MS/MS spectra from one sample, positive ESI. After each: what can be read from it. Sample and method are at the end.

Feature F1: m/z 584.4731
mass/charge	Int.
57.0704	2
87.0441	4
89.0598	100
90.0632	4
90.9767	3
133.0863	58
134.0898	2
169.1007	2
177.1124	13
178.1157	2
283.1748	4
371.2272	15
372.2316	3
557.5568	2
Tentatively CCCCCCCCCCCCCCOCCOCCOCCOCCOCCOCCOCCOCCO or a related isomer (C30H62O9, [M+NH4]+). Likely class: Organooxygen compounds. (p = 0.59). Retention 394 s.
Candidates for C30H62O9 [M+NH4]+, with the chance of each: 59% CCCCCCCCCCCCCCOCCOCCOCCOCCOCCOCCOCCOCCO; 41% none of these
Peaks: 89.0598 C4H9O2+; 133.0863 C6H13O3+; 177.1124 C8H17O4+; 371.2272 C16H35O9+

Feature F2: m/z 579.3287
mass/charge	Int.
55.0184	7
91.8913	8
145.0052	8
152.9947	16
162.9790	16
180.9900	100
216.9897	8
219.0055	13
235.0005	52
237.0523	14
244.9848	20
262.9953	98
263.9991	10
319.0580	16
Likely formula C28H51O10P ([M+H]+, ion C28H52O10P+). (p = 0.86). Retention 406 s.
Candidates for C28H51O10P [M+H]+, with the chance of each: 18% CCCCOC(=O)CC(C(=O)OCCCC)P(=O)(OCCCC)C(CC(=O)OCCCC)C(=O)OCCCC (in silico); 82% none of these
Peaks: 55.0184 C3H3O+; 145.0052 C5H6O3P+; 152.9947 C3H6O5P+; 162.9790 C4H4O5P+; 180.9900 C4H6O6P+; 216.9897 C7H6O6P+; 219.0055 C7H8O6P+; 235.0005 C7H8O7P+; 237.0523 C8H14O6P+; 244.9848 C8H6O7P+; 262.9953 C8H8O8P+

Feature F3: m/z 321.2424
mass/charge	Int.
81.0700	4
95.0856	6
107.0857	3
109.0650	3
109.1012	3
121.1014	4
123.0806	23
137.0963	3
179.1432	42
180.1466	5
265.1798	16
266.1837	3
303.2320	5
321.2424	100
Tentatively the lipid FA 20:4;O (C20H32O3, [M+H]+). (p = 0.53). Retention 330 s.
Peaks: 81.0700 C6H9+; 95.0856 C7H11+; 107.0857 C8H11+; 109.0650 C7H9O+; 109.1012 C8H13+; 121.1014 C9H13+; 123.0806 C8H11O+; 137.0963 C9H13O+; 179.1432 C12H19O+; 265.1798 C16H25O3+ loss of C4H8; 303.2320 C20H31O2+ loss of H2O; 321.2424 C20H33O3+ precursor

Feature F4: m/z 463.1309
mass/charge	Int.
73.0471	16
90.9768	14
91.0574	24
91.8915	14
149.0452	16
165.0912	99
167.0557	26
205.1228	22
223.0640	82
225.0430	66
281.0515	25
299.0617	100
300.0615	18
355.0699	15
No formula scored well. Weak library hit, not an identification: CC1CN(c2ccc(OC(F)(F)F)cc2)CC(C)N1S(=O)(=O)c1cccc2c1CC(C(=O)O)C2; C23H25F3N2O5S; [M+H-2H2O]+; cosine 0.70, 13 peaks. Retention 385 s.

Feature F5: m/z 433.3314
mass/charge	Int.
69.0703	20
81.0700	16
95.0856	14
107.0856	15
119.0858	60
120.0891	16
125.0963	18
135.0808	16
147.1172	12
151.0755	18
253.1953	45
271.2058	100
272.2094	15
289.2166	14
Likely formula C27H44O4 ([M+H]+, ion C27H45O4+). (p = 0.95). Retention 350 s.
Candidates for C27H44O4 [M+H]+, with the chance of each: 18% Gitogenin, CC1CCC2(OC1)OC1CC3C4CCC5CC(O)C(O)CC5(C)C4CCC3(C)C1C2C; 11% CC1CCC2(OC1)OC1CC3C4CCC5C(O)C(O)CCC5(C)C4CCC3(C)C1C2C; 7% 5beta-spirostan-1beta,3alpha-diol, CC1CCC2(OC1)OC1CC3C4CCC5CC(O)CC(O)C5(C)C4CCC3(C)C1C2C; 4% Chlorogenin, CC1CCC2(OC1)OC1CC3C4CC(O)C5CC(O)CCC5(C)C4CCC3(C)C1C2C; 60% none of these
Peaks: 69.0703 C5H9+; 81.0700 C6H9+; 95.0856 C7H11+; 107.0856 C8H11+; 119.0858 C9H11+; 125.0963 C8H13O+; 135.0808 C9H11O+; 147.1172 C11H15+; 151.0755 C9H11O2+; 271.2058 C19H27O+; 289.2166 C19H29O2+

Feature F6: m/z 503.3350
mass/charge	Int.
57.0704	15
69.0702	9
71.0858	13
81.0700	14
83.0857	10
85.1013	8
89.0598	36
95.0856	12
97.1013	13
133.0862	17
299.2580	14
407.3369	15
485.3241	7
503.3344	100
Mass differences fit H2O to 485.3241. Candidate ion formulas, none certain: C28H48NaO6+, score 0.51. Top candidate: [M+Na]+ of C28H48O6. If C28H48NaO6+: main product ions: 485.3241 C28H46NaO5+, 299.2580 C18H35O3+, 97.1013 C7H13+, 95.0856 C7H11+, 85.1013 C6H13+, 83.0857 C6H11+, 81.0700 C6H9+, 71.0858 C5H11+, 69.0702 C5H9+, 57.0704 C4H9+. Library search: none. Retention 345 s.

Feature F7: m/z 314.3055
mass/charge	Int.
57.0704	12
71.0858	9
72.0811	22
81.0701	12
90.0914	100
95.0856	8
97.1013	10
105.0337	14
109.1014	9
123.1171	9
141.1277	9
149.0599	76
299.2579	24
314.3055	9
Likely formula C19H39NO2 ([M+H]+, ion C19H40NO2+). (p = 0.85). Retention 375 s.
Peaks: 57.0704 C4H9+; 71.0858 C5H11+; 72.0811 C4H10N+; 81.0701 C6H9+; 90.0914 C4H12NO+; 95.0856 C7H11+; 97.1013 C7H13+; 109.1014 C8H13+; 123.1171 C9H15+; 141.1277 C9H17O+; 314.3055 C19H40NO2+ precursor

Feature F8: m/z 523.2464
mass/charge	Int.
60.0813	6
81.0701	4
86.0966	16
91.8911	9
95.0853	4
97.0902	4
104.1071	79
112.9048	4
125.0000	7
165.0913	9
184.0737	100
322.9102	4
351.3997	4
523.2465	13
By mass alone: 104.1071 C5H14NO+, 86.0966 C5H12N+, 60.0813 C3H10N+. No formula scored well. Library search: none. Retention 379 s.

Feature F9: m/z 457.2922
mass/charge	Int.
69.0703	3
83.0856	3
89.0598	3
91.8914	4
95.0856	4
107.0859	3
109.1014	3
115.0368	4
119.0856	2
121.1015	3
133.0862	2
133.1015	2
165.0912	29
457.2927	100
Likely formula C26H42O5 ([M+Na]+, ion C26H42NaO5+). (p = 0.73). Retention 358 s.
Peaks: 69.0703 C5H9+; 83.0856 C6H11+; 95.0856 C7H11+; 107.0859 C8H11+; 109.1014 C8H13+; 115.0368 C3H8NaO3+; 119.0856 C9H11+; 121.1015 C9H13+; 133.1015 C10H13+; 165.0912 C10H13O2+; 457.2927 C26H42NaO5+ precursor

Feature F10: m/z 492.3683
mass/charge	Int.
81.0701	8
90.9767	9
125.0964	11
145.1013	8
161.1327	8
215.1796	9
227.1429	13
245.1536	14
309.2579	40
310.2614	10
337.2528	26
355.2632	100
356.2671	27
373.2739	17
Likely formula C29H46O5 ([M+NH4]+, ion C29H50NO5+). Some main peaks are unassigned, so the spectrum may be mixed. Retention 378 s.

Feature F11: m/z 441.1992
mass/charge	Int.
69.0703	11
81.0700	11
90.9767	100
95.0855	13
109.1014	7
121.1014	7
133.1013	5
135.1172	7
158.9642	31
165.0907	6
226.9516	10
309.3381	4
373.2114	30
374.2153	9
By mass alone: 135.1172 C10H15+, 121.1014 C9H13+, 109.1014 C8H13+, 95.0855 C7H11+, 81.0700 C6H9+, 69.0703 C5H9+. No formula scored well. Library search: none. Retention 394 s.

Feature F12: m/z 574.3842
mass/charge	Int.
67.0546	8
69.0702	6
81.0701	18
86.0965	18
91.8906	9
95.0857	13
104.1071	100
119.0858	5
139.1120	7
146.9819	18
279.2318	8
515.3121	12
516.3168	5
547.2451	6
Likely the lipid LPC 20:0 (C28H58NO7P, [M+Na]+). (p = 0.82). Retention 403 s.
Peaks: 67.0546 C5H7+; 69.0702 C5H9+; 81.0701 C6H9+; 86.0965 C5H12N+; 95.0857 C7H11+; 104.1071 C5H14NO+; 119.0858 C9H11+; 139.1120 C9H15O+; 146.9819 C2H5NaO4P+; 279.2318 C18H31O2+; 515.3121 C25H49NaO7P+ loss of C3H9N

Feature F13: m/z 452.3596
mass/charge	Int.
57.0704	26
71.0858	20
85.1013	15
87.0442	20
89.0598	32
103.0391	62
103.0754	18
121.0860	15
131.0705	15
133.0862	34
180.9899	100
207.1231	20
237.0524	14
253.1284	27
Likely formula C23H46O7 ([M+NH4]+, ion C23H50NO7+). (p = 0.94). Retention 370 s.
Candidates for C23H46O7 [M+NH4]+, with the chance of each: 29% CCCCCCCCCCCCCOC(=O)COCCOCCOCCOCCO; 5% CCCCCCCCCCCCCOCCOCCOCCOCCOCC(=O)O; 66% none of these
Peaks: 57.0704 C4H9+; 71.0858 C5H11+; 85.1013 C6H13+; 87.0442 C4H7O2+; 89.0598 C4H9O2+; 103.0391 C4H7O3+; 103.0754 C5H11O2+; 121.0860 C5H13O3+; 131.0705 C6H11O3+; 133.0862 C6H13O3+; 207.1231 C9H19O5+; 253.1284 C10H21O7+

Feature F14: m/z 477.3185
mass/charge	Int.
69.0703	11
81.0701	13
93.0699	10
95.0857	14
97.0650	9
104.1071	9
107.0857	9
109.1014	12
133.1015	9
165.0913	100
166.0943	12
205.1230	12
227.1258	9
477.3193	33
By mass alone: 133.1015 C10H13+, 109.1014 C8H13+, 107.0857 C8H11+, 104.1071 C5H14NO+, 97.0650 C6H9O+, 95.0857 C7H11+, 93.0699 C7H9+, 81.0701 C6H9+, 69.0703 C5H9+. No formula scored well. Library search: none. Retention 347 s.

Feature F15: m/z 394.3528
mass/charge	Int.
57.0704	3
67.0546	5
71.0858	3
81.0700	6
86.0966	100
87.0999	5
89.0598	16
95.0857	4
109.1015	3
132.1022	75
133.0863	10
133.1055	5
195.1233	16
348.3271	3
Ion formula probably C21H48NO5+. (p = 0.60). Retention 399 s.
Peaks: 67.0546 C5H7+; 81.0700 C6H9+; 95.0857 C7H11+; 195.1233 C8H19O5+

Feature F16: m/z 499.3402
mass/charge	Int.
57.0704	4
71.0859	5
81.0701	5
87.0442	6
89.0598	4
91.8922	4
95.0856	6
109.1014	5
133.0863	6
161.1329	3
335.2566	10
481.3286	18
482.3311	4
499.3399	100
Ion formula probably C29H48NaO5+. (p = 0.59). Retention 353 s.
Peaks: 57.0704 C4H9+; 71.0859 C5H11+; 81.0701 C6H9+; 87.0442 C4H7O2+; 95.0856 C7H11+; 109.1014 C8H13+; 161.1329 C12H17+; 335.2566 C19H36NaO3+; 481.3286 C29H46NaO4+ loss of H2O; 499.3399 C29H48NaO5+ precursor

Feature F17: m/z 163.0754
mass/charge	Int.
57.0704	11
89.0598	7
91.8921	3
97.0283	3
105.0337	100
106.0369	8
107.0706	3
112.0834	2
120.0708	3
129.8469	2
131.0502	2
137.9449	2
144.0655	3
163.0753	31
Composition C10H11O2+; not identified further. This scan alone may not settle the call. (p = 0.98). Retention 351 s.
Candidates for C10H10O2 [M+H]+, with the chance of each: 37% Benzoylacetone, CC(=O)CC(=O)c1ccccc1; 9% Allyl benzoate, C=CCOC(=O)c1ccccc1; 54% none of these
Peaks: 105.0337 C7H5O+ loss of C3H6O; 163.0753 C10H11O2+ precursor

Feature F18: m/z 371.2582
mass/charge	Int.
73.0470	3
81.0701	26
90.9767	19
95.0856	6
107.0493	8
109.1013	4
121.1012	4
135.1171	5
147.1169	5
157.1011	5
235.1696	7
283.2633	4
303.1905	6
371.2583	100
Ion formula probably C24H35O3+. (p = 0.74). Retention 348 s.
Candidates, with the chance of each: 13% 3-oxochola-4,6-dien-24-oate, CC(CCC(=O)O)C1CCC2C3C=CC4=CC(=O)CCC4(C)C3CCC12C as [M+H]+; 6% CC(CCC(=O)O)C1CCC2C3C(=O)C=C4C=CCCC4(C)C3CCC12C as [M+H]+ (in silico); 4% CC12CCC(O)CC1=CC(=O)C1C2CCC2(C)C1CC(O)C2C1=CCCC1 as [M+H]+; 4% 3beta-Hydroxy-7-oxochol-5-en-24-oic Acid, CC(CCC(=O)O)C1CCC2C3C(=O)C=C4CC(O)CCC4(C)C3CCC12C as [M+H-H2O]+; 73% none of these
Peaks: 81.0701 C6H9+; 95.0856 C7H11+; 107.0493 C7H7O+; 109.1013 C8H13+; 121.1012 C9H13+; 135.1171 C10H15+; 147.1169 C11H15+; 157.1011 C12H13+; 235.1696 C15H23O2+; 371.2583 C24H35O3+ precursor

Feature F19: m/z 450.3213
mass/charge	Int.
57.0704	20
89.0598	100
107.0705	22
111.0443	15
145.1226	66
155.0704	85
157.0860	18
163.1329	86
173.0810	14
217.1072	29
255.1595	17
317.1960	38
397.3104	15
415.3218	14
Ion formula probably C26H44NO5+. (p = 0.78). Retention 329 s.
Peaks: 57.0704 C4H9+; 107.0705 C4H11O3+; 111.0443 C6H7O2+; 145.1226 C8H17O2+; 155.0704 C8H11O3+; 157.0860 C8H13O3+; 163.1329 C8H19O3+; 173.0810 C8H13O4+; 217.1072 C10H17O5+; 255.1595 C14H23O4+

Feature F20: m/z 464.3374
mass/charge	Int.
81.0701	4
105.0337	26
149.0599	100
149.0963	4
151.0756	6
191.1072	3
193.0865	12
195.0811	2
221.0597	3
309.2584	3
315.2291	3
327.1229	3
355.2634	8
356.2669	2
Likely formula C27H42O5 ([M+NH4]+, ion C27H46NO5+). (p = 0.77). Retention 347 s.
Peaks: 105.0337 C7H5O+; 149.0599 C9H9O2+; 149.0963 C10H13O+; 151.0756 C9H11O2+; 193.0865 C11H13O3+; 355.2634 C24H35O2+

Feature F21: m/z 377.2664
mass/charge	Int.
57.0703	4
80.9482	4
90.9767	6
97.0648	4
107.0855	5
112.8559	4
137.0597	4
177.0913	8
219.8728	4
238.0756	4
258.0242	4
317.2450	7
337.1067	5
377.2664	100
Ion formula probably C21H38NaO4+. Retention 324 s.

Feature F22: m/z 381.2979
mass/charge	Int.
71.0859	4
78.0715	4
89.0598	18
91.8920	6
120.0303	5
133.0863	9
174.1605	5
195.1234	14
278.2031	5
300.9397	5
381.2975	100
By mass alone: 174.1605 C8H20N3O+, 133.0863 C6H13O3+, 89.0598 C4H9O2+, 71.0859 C5H11+. No formula scored well. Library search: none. Retention 395 s.

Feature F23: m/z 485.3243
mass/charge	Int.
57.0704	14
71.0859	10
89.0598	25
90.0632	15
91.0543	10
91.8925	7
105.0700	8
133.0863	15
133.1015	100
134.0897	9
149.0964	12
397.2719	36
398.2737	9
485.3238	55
Likely formula C28H46O5 ([M+Na]+, ion C28H46NaO5+). This scan alone may not settle the call. (p = 0.78). Retention 375 s.
Peaks: 57.0704 C4H9+; 71.0859 C5H11+; 91.0543 C7H7+; 105.0700 C8H9+; 133.1015 C10H13+; 149.0964 C10H13O+; 397.2719 C24H38NaO3+ loss of C4H8O2; 485.3238 C28H46NaO5+ precursor

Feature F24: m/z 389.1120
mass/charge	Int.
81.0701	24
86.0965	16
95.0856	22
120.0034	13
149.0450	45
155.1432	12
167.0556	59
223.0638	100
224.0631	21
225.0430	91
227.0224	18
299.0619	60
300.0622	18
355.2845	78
By mass alone: 155.1432 C10H19O+, 95.0856 C7H11+, 86.0965 C5H12N+, 81.0701 C6H9+. No formula scored well. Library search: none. Retention 347 s.

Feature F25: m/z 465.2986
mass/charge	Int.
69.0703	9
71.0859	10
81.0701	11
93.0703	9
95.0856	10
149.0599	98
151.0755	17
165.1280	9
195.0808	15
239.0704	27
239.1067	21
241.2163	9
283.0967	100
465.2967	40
By mass alone: 165.1280 C11H17O+, 95.0856 C7H11+, 93.0703 C7H9+, 81.0701 C6H9+, 71.0859 C5H11+, 69.0703 C5H9+. Candidate ion formulas, none certain: C30H41O4+, score 0.24. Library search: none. Retention 343 s.

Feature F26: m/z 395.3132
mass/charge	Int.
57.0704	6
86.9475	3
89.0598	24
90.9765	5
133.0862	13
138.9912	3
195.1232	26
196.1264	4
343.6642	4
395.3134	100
Likely formula C22H44O4 ([M+Na]+, ion C22H44NaO4+). Retention 414 s.

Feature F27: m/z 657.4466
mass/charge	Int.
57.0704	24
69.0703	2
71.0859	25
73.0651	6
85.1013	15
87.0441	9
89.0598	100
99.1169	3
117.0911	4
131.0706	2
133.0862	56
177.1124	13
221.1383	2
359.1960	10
By mass alone: 133.0862 C6H13O3+, 89.0598 C4H9O2+, 87.0441 C4H7O2+, 85.1013 C6H13+, 73.0651 C4H9O+, 71.0859 C5H11+, 57.0704 C4H9+. No formula scored well. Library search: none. Retention 368 s.

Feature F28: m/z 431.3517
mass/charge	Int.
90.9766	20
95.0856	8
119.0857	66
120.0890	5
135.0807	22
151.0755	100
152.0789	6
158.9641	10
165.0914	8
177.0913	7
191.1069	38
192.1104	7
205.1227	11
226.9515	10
Likely formula C28H46O3 ([M+H]+, ion C28H47O3+). Likely class: Prenol lipids. (p = 0.72). Retention 352 s.
Peaks: 95.0856 C7H11+; 119.0857 C9H11+; 135.0807 C9H11O+; 151.0755 C9H11O2+; 165.0914 C10H13O2+; 177.0913 C11H13O2+; 191.1069 C12H15O2+; 205.1227 C13H17O2+

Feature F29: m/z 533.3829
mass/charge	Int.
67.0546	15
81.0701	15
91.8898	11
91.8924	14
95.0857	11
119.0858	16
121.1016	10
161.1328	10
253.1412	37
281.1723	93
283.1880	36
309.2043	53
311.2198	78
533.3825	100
By mass alone: 161.1328 C12H17+, 121.1016 C9H13+, 119.0858 C9H11+, 95.0857 C7H11+, 81.0701 C6H9+, 67.0546 C5H7+. No formula scored well. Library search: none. Retention 402 s.

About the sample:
Organism or sample type: Homo sapiens
Acquired on: Q Exactive
Study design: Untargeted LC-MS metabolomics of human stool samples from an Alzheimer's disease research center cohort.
Material: stool
Data set: U19 Stanford ADRC Samples
